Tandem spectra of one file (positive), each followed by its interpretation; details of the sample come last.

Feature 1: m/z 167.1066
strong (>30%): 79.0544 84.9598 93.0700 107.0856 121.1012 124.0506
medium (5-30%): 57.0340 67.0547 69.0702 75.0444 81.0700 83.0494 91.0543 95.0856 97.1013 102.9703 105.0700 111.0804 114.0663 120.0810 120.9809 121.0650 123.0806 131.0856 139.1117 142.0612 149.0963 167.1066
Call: Neutral losses: H2O to 149.0963, CO to 139.1117, CH2O2 to 121.1012, C2H4O2 to 107.0856. Small ions: 149.0963 C10H13O+, 139.1117 C9H15O+, 124.0506 C5H6N3O+, 123.0806 C8H11O+, 121.1012 C9H13+, 121.0650 C8H9O+, 120.0810 C8H10N+, 114.0663 C4H8N3O+, 111.0804 C7H11O+, 107.0856 C8H11+, 105.0700 C8H9+, 97.1013 C7H13+, 95.0856 C7H11+, 93.0700 C7H9+, 91.0543 C7H7+, 83.0494 C5H7O+, 81.0700 C6H9+, 79.0544 C6H7+, 75.0444 C3H7O2+, 69.0702 C5H9+, 67.0547 C5H7+, 57.0340 C3H5O+. Possible markers: 120.0810 (phenylalanine immonium). It comes off at 181 s.

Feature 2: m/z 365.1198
strong (>30%): 241.0312 [C6H13N2O4S2+] 244.1001 [C11H18NO3S+]
medium (5-30%): 55.0547 [C4H7+] 74.0239 [C2H4NO2+] 81.0700 [C6H9+] 85.0285 [C4H5O2+] 95.0855 [C7H11+] 97.1012 [C7H13+] 107.0855 [C8H11+] 120.0114 [C3H6NO2S+] 120.9955 [C3H5O3S+] 122.0270 [C3H8NO2S+] 125.0962 [C8H13O+] 135.1169 [C10H15+] 149.0963 [C10H13O+] 151.9835 [C3H6NO2S2+] 153.1277 [C10H17O+] 153.9992 [C3H8NO2S2+] 177.9991 [C5H8NO2S2+] 194.1177 [C11H16NO2+] 195.0255 198.0950 [C10H16NOS+] 245.1032 246.1158 [C11H20NO3S+] 365.1217 [C14H25N2O5S2+ precursor]
weak (<5%): 83.0856 [C6H11+] 171.1376 [C10H19O2+] 212.1284 [C11H18NO3+]
Call: Ion C14H25N2O5S2+, likely [M+H]+ of C14H24N2O5S2; structure open. It comes off at 180 s.

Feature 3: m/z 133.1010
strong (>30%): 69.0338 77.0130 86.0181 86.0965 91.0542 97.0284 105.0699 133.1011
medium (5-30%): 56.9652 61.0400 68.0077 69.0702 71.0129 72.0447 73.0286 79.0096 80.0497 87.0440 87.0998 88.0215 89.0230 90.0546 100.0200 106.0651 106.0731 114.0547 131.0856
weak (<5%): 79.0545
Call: Neutral losses: C2H4 to 105.0699, C3H6 to 91.0542. Small ions: 131.0856 C10H11+, 105.0699 C8H9+, 91.0542 C7H7+, 69.0702 C5H9+. Possible markers: 91.0542 (benzyl or tropylium). It comes off at 184 s.

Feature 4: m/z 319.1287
strong (>30%): 130.0652 [C9H8N+ indolylmethyl (quinolinium)]
medium (5-30%): 84.0445 [C4H6NO+] 85.0285 [C4H5O2+] 102.0551 [C4H8NO2+] 148.0604 [C5H10NO4+ (piece *NC(CCC(=O)O)C(=O)O)] 159.0917 [C10H11N2+] 172.0757 [C11H10NO+ (piece *C(=O)CCc1c[nH]c2ccccc12)] 188.0705 [C11H10NO2+] 255.1124 [C15H15N2O2+ (CH2O2 + H2O lost)]
weak (<5%): 87.0442 131.0686 146.0605 203.0698 273.1242
Call: [M+H]+ of C16H18N2O5, probably 2-[3-(1H-indol-3-yl)propanoylamino]pentanedioic acid, O=C(O)CCC(NC(=O)CCc1c[nH]c2ccccc12)C(=O)O. Likely class: Carboxylic acids and derivatives. It comes off at 183 s.
Candidates for C16H18N2O5 [M+H]+, with the chance of each: 2-[3-(1H-indol-3-yl)propanoylamino]pentanedioic acid, O=C(O)CCC(NC(=O)CCc1c[nH]c2ccccc12)C(=O)O (74%); 2-(3-indol-1-ylpropanoylamino)pentanedioic acid, O=C(O)CCC(NC(=O)CCn1ccc2ccccc21)C(=O)O (4%); none of these (22%)

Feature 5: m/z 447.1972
strong (>30%): 84.0445 [C4H6NO+] 149.0962 [C10H13O+]
medium (5-30%): 55.0547 [C4H7+] 83.0605 [C4H7N2+] 85.0285 [C4H5O2+] 97.1012 [C7H13+] 101.0709 [C4H9N2O+] 125.0961 [C8H13O+] 129.0658 [C5H9N2O2+] 130.0499 [C5H8NO3+] 141.0182 [C6H5O4+] 142.1227 [C8H16NO+] 147.0762 [C5H11N2O3+] 150.0995 165.0910 [C10H13O2+] 217.1221 [C14H17O2+] 235.1327 [C14H19O3+] 253.1557 [C13H21N2O3+] 287.0868 [C11H15N2O7+] 288.0708 [C11H14NO8+] 305.0974 [C11H17N2O8+] 429.1861 [C19H29N2O9+ (H2O lost)]
weak (<5%): 69.0338 [C4H5O+] 83.0857 [C6H11+] 155.0452 196.0601 [C9H10NO4+] 225.1602 [C12H21N2O2+] 271.0589
Call: Tentative composition C19H31N2O10+. It comes off at 176 s.

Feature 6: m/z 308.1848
strong (>30%): 85.0285 [C4H5O2+] 114.1278 [C7H16N+] 308.1851 [C17H26NO4+ precursor]
medium (5-30%): 60.0812 [C3H10N+] 88.0395 [C3H6NO2+] 130.0499 [C5H8NO3+] 156.1384 [C9H18NO+] 157.0498 [C7H9O4+] 249.1120 [C14H17O4+ (C3H9N lost)]
weak (<5%): 61.0399 119.0856 [C9H11+] 147.0805 [C10H11O+] 184.1340 [C10H18NO2+]
Call: Tentative composition C17H26NO4+. It comes off at 182 s.

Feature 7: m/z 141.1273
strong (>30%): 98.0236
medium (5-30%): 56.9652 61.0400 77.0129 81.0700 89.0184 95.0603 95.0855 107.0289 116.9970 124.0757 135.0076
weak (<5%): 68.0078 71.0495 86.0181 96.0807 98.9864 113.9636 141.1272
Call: Ion C9H17O+, likely [M+H]+ of C9H16O; structure open. Some main peaks are unassigned, so the spectrum may be mixed. It comes off at 176 s.

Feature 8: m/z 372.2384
strong (>30%): 133.1012 [C10H13+] 372.2383 [C19H34NO6+ precursor]
medium (5-30%): 60.0812 [C3H10N+] 81.0700 [C6H9+] 85.0285 [C4H5O2+] 85.0648 [C5H9O+] 91.0543 [C7H7+] 93.0698 [C7H9+] 105.0699 [C8H9+] 107.0854 [C8H11+] 123.1167 [C9H15+] 144.1019 [C7H14NO2+] 151.1118 [C10H15O+] 169.1223 [C10H17O2+] 193.1222 [C12H17O2+] 211.1331 [C12H19O3+]
weak (<5%): 67.0546 [C5H7+] 84.0808 87.0441 [C4H7O2+] 109.1011 [C8H13+] 111.0804 114.0661 134.1044 143.0940 145.0492 147.1166 175.1116 [C12H15O+] 295.1537
Call: Tentative composition C19H34NO6+. A better scan would help confirm this. It comes off at 176 s.

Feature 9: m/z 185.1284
strong (>30%): 126.0914 [C7H12NO+ (C2H5NO lost)]
medium (5-30%): 84.9598 98.0601 [C5H8NO+ (C4H9NO lost)] 100.0757 [C5H10NO+ (C4H7NO lost)] 102.9703 107.0855 [C8H11+ (CH6N2O2 lost)] 116.9971 125.1073 [C7H13N2+ (C2H4O2 lost)] 135.0077 143.1181 [C7H15N2O+ (C2H2O lost)] 163.0028 185.1286 [C9H17N2O2+ precursor]
weak (<5%): 81.0701 [C6H9+] 85.0286 93.0700 [C7H9+ (C2H8N2O2 lost)] 98.9868 120.9809 121.1012 125.0964 126.0553 [C6H8NO2+ (C3H9N lost)] 139.1118 144.9921 149.0709 149.0962 167.0818 167.1059 168.1015
Call: Ion C9H17N2O2+, likely [M+H]+ of C9H16N2O2; structure open. It comes off at 177 s.
Candidates for C9H16N2O2 [M+H]+, with the chance of each: N-[3-(2-oxopyrrolidin-1-yl)propyl]acetamide, CC(=O)NCCCN1CCCC1=O (46%); none of these (54%)

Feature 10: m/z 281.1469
strong (>30%): 281.1469 [C12H22N2NaO4+ precursor]
medium (5-30%): 85.0285 [C4H5O2+] 110.0713 120.0809 [C8H10N+] 151.0478 [C5H8N2NaO2+] 152.0317 [C5H7NNaO3+] 169.0584 [C5H10N2NaO3+] 264.1205 [C12H19NNaO4+ (NH3 lost)]
weak (<5%): 59.0496 [C3H7O+] 61.0401 87.0440 [C4H7O2+] 93.0697 [C7H9+] 95.0490 [C6H7O+] 97.0648 [C6H9O+] 107.0854 [C8H11+] 109.1011 [C8H13+] 119.0856 [C9H11+] 120.0278 123.0527 [C4H8N2NaO+] 130.0498 [C5H8NO3+] 131.0702 [C6H11O3+] 145.1009 [C11H13+] 155.1064 [C9H15O2+] 156.0768 161.0599 [C10H9O2+] 216.1031 221.0810 245.1541
Call: Likely Gln-C7:0, CCCCCCC(=O)NC(CCC(N)=O)C(=O)O or a close isomer (C12H22N2O4, [M+Na]+). Likely class: Carboxylic acids and derivatives. It comes off at 174 s.
Candidates for C12H22N2O4 [M+Na]+, with the chance of each: Gln-C7:0, CCCCCCC(=O)NC(CCC(N)=O)C(=O)O (11%); none of these (89%)

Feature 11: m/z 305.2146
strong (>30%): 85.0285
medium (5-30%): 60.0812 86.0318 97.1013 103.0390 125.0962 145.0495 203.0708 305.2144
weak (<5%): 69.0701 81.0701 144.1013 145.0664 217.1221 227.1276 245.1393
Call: A weak lead: CAR 8:0;O, C15H29NO5, [M+H]+. The selected precursor is its M+1 isotope peak. It comes off at 179 s.

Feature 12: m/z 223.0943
strong (>30%): 105.0699 [C8H9+] 131.0491 [C9H7O+ (CH9NaO3 lost)] 204.1020 223.0942 [C10H16NaO4+ precursor]
medium (5-30%): 61.0401 81.0701 [C6H9+] 84.9599 91.0543 [C7H7+] 93.0700 [C7H9+] 95.0857 [C7H11+] 106.0733 107.0854 [C8H11+] 114.0663 117.0699 [C9H9+] 121.1013 [C9H13+] 131.0854 [C10H11+ (H5NaO4 lost)] 137.0598 [C8H9O2+ (C2H7NaO2 lost)] 145.0648 [C10H9O+ (H7NaO3 lost)] 149.0598 [C9H9O2+ (CH7NaO2 lost)] 159.0806 163.0027 163.0754 [C10H11O2+ (H5NaO2 lost)] 177.0905 178.0991 181.0719 194.0926 205.0862 205.1052
Call: Ion C10H16NaO4+, likely [M+Na]+ of C10H16O4; structure open. Another ion of the same compound would help confirm this. It comes off at 179 s.

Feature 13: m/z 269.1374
strong (>30%): 81.0701 [C6H9+] 95.0856 [C7H11+] 123.0804 [C8H11O+] 130.0499 145.1012 [C11H13+] 151.0391 [C8H7O3+] 169.1010 [C13H13+] 173.0969 [C12H13O+ (C2H8O4 lost)] 187.1120 [C13H15O+ (CH6O4 lost)] 191.1068 [C12H15O2+ (C2H6O3 lost)] 205.1225 [C13H17O2+ (CH2O2 + H2O lost)] 209.1174 [C12H17O3+ (C2H4O2 lost)] 215.1069 [C14H15O2+ (3 H2O lost)] 233.1175 [C14H17O3+ (2 H2O lost)] 251.1278 [C14H19O4+ (H2O lost)] 269.1356 [C14H21O5+ precursor]
medium (5-30%): 61.0402 84.0446 85.0647 [C5H9O+] 93.0699 [C7H9+] 107.0855 [C8H11+] 111.0440 [C6H7O2+] 119.0857 [C9H11+] 121.0649 [C8H9O+] 131.0853 [C10H11+] 147.0780 159.1170 [C12H15+] 163.1119 [C11H15O+]
Call: Tentative composition C14H21O5+. It comes off at 185 s.

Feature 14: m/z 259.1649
strong (>30%): 129.0658 [C5H9N2O2+] 130.0499 [C5H8NO3+] 147.0764 [C5H11N2O3+]
medium (5-30%): 83.0605 [C4H7N2+] 84.0445 [C4H6NO+] 95.0855 [C7H11+] 101.0709 [C4H9N2O+] 130.1227 [C7H16NO+]
weak (<5%): 113.0961
Call: [M+H]+ of C12H22N2O4; a weak lead is 4-methylhexanoylglutamine, CCC(C)CCC(=O)NC(CCC(N)=O)C(=O)O or something close to it. Likely class: Carboxylic acids and derivatives. It comes off at 174 s.
Candidates for C12H22N2O4 [M+H]+, with the chance of each: Gln-C7:0, CCCCCCC(=O)NC(CCC(N)=O)C(=O)O (30%); 4-methylhexanoylglutamine, CCC(C)CCC(=O)NC(CCC(N)=O)C(=O)O (14%); CC(C)CCCC(=O)NC(CCC(N)=O)C(=O)O (in silico) (4%); none of these (52%)

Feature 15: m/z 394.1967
strong (>30%): 86.0965 [C5H12N+] 120.0808 [C8H10N+] 201.1237 [C9H17N2O3+] 235.1078 [C12H15N2O3+]
medium (5-30%): 100.0758 [C5H10NO+] 130.0650 [C9H8N+] 132.1019 [C6H14NO2+] 166.0862 [C9H12NO2+] 183.1377 [C11H19O2+] 189.1021 [C11H13N2O+] 218.0815 [C12H12NO3+] 229.1183 [C10H17N2O4+] 236.1111 263.1023 [C13H15N2O4+]
weak (<5%): 70.0291 [C3H4NO+] 74.0240 95.0855 121.0841 123.1166 [C9H15+] 137.0959 155.1181 [C8H15N2O+] 165.0909 [C10H13O2+] 165.1277 176.0704 262.0762
Call: [M+H]+ of C19H27N3O6; a weak lead is Leu-Phe-Asp, CC(C)CC(N)C(=O)NC(Cc1ccccc1)C(=O)NC(CC(=O)O)C(=O)O or something close to it. It comes off at 185 s.

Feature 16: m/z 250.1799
strong (>30%): 250.1800 [C15H24NO2+ precursor]
medium (5-30%): 69.0702 [C5H9+] 80.0496 [C5H6N+] 109.1012 [C8H13+] 130.0653 [C9H8N+] 131.0686 133.1012 [C10H13+] 161.0996
weak (<5%): 55.0547 [C4H7+] 67.0546 [C5H7+] 81.0701 [C6H9+] 83.0856 [C6H11+] 91.0542 [C7H7+] 93.0700 [C7H9+] 105.0700 [C8H9+] 107.0856 [C8H11+] 111.1169 [C8H15+] 127.1116 [C8H15O+] 132.0721 141.1270 [C9H17O+] 145.1015 [C11H13+] 151.1118 [C10H15O+ (C5H9NO lost)] 169.1223 [C10H17O2+ (C5H7N lost)] 173.0793 187.1119 [C13H15O+ (C2H9NO lost)] 205.1216 [C13H17O2+ (C2H7N lost)] 215.1075 233.1186
Call: Ion C15H24NO2+, likely [M]+ of C15H24NO2; structure open. It comes off at 180 s.
Candidates for C15H24NO2 [M]+, with the chance of each: 10-pyridin-1-ium-1-yldecanoic acid, O=C(O)CCCCCCCCC[n+]1ccccc1 (49%); none of these (51%)

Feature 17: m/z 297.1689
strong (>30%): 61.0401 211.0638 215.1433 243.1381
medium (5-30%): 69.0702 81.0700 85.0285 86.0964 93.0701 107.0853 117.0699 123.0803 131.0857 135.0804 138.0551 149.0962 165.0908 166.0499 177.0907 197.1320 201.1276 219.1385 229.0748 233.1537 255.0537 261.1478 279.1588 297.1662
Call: Neutral losses: H2O to 279.1588, 2 H2O to 261.1478, 3 H2O to 243.1381, CH2O2 + H2O to 233.1537. Small ions: 149.0962 C10H13O+, 135.0804 C9H11O+, 131.0857 C10H11+, 123.0803 C8H11O+, 117.0699 C9H9+, 107.0853 C8H11+, 93.0701 C7H9+, 86.0964 C5H12N+, 85.0285 C4H5O2+, 81.0700 C6H9+, 69.0702 C5H9+. Possible markers: 86.0964 (leucine or isoleucine immonium). It comes off at 186 s.

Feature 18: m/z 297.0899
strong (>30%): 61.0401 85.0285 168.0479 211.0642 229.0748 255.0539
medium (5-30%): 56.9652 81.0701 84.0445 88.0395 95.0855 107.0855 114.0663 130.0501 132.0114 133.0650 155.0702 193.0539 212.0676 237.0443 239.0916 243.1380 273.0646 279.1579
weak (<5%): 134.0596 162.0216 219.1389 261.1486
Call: Neutral losses: C5H7NO3 to 168.0479. Small ions: 155.0702 C8H11O3+, 130.0501 C5H8NO3+, 107.0855 C8H11+, 95.0855 C7H11+, 88.0395 C3H6NO2+, 85.0285 C4H5O2+, 84.0445 C4H6NO+, 81.0701 C6H9+. It comes off at 178 s.

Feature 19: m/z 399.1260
strong (>30%): 223.0943 [C10H16NaO4+]
medium (5-30%): 70.0654 133.1012 [C10H13+] 141.1273 [C9H17O+] 159.0917 169.1223 [C10H17O2+] 170.1257 213.1234
weak (<5%): 130.0652 151.1119 170.0599 187.1328 [C10H19O3+] 189.0908 224.0975
Call: Ion C16H24NaO10+, likely [M+Na]+ of C16H24O10; structure open. It comes off at 175 s.

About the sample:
Species: Homo sapiens
Acquired on: Q Exactive
Method: C18 RP-UHPLC, positive mode, Q Exactive
Material: urine
Data set: IIN - Seed Urine Data
